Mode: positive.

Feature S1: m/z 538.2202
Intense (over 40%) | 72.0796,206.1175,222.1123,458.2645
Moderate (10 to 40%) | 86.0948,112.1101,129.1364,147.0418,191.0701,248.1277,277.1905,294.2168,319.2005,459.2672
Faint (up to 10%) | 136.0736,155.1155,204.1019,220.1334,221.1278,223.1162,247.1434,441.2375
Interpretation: Precursor loses SO3 to 458.2645. C25H36N3O8S+; most likely C25H35N3O8S as [M+H]+. No structure assigned. Retention 2.1 min.

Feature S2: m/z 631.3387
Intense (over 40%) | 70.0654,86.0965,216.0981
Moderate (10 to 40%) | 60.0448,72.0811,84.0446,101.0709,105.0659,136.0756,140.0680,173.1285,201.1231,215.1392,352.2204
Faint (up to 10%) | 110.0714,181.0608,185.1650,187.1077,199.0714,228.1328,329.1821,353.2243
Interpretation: C26H47N8O10+; most likely C26H46N8O10 as [M+H]+. No structure assigned. A better scan would help confirm this. Retention 2.1 min.

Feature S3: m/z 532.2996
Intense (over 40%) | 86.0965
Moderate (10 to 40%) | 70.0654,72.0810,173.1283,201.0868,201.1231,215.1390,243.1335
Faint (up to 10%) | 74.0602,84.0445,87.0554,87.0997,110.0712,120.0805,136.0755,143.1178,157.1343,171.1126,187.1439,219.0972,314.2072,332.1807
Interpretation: Tentative composition C23H42N5O9+. A better scan would help confirm this. Retention 2.1 min.

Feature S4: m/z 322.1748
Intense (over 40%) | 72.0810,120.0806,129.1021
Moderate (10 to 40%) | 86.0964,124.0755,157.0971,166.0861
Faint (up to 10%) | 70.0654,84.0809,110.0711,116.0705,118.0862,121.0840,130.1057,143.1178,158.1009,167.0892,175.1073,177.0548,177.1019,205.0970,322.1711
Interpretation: Assigned ions: 166.0861 C9H12NO2+, 129.1021 C6H13N2O+, 120.0806 C8H10N+, 72.0810 C4H10N+. [M+H]+ of C16H23N3O4; a weak lead is Val-Gly-Phe, CC(C)C(N)C(=O)NCC(=O)NC(Cc1ccccc1)C(=O)O or something close to it. Class: Polypeptides. Retention 2.1 min.
Chance of each structure for C16H23N3O4 [M+H]+: Val-Gly-Phe, CC(C)C(N)C(=O)NCC(=O)NC(Cc1ccccc1)C(=O)O (0.67); something else (0.33)

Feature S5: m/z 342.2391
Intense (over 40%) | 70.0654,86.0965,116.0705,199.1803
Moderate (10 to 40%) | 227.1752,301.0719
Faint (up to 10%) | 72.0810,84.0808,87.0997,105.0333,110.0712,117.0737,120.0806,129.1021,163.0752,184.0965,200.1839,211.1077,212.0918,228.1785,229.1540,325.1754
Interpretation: [M+H]+ of C17H31N3O4; a weak lead is Ile-Ile-Pro, CCC(C)C(N)C(=O)NC(C(=O)N1CCCC1C(=O)O)C(C)CC or something close to it. Retention 2.1 min.
Chance of each structure for C17H31N3O4 [M+H]+: Ile-Ile-Pro, CCC(C)C(N)C(=O)NC(C(=O)N1CCCC1C(=O)O)C(C)CC (0.25); Ile-Leu-Pro, CCC(C)C(N)C(=O)NC(CC(C)C)C(=O)N1CCCC1C(=O)O (0.08); Leu-Ile-Pro, CCC(C)C(NC(=O)C(N)CC(C)C)C(=O)N1CCCC1C(=O)O (0.05); Leu-Leu-Pro, CC(C)CC(N)C(=O)NC(CC(C)C)C(=O)N1CCCC1C(=O)O (0.05); something else (0.57)

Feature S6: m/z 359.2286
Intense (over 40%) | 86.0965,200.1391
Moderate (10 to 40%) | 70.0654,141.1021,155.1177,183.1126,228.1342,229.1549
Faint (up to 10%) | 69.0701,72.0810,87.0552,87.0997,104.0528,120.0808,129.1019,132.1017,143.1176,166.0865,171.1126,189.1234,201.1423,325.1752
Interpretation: [M+H]+ of C16H30N4O5; a weak lead is Asn-Leu-Ile, CCC(C)C(NC(=O)C(CC(C)C)NC(=O)C(N)CC(N)=O)C(=O)O or something close to it. Class: Polypeptides. Retention 2.1 min.

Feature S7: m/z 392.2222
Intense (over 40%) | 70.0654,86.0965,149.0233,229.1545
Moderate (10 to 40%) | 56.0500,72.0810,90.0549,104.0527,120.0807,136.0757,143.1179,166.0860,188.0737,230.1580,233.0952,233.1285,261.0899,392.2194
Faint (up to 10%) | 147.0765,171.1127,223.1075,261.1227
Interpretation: Fragments with one fitting formula: 143.1179 C7H15N2O+, 86.0965 C5H12N+, 70.0654 C4H8N+. Possible markers: 86.0965 (leucine or isoleucine immonium), 70.0654 (proline immonium). No formula scored well. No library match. Retention 2.1 min.

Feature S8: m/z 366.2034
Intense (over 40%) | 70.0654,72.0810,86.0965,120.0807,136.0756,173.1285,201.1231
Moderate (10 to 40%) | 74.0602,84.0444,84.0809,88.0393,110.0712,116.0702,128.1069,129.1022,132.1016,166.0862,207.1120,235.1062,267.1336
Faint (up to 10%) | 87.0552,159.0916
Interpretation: Fragment formulas: 136.0756 C8H10NO+, 86.0965 C5H12N+, 72.0810 C4H10N+. [M+H]+ of C18H27N3O5; a weak lead is Ser-Ile-Phe, CCC(C)C(NC(=O)C(N)CO)C(=O)NC(Cc1ccccc1)C(=O)O or something close to it. Class: Polypeptides. Retention 2.1 min.

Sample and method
Organism: Mus musculus
Instrument: Q Exactive
Method: C18 UHPLC, Q Exactive, positive mode
Material: feces
Strain: C57BL/6N
Dataset: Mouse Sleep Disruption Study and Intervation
Keywords: Sleep Disruption
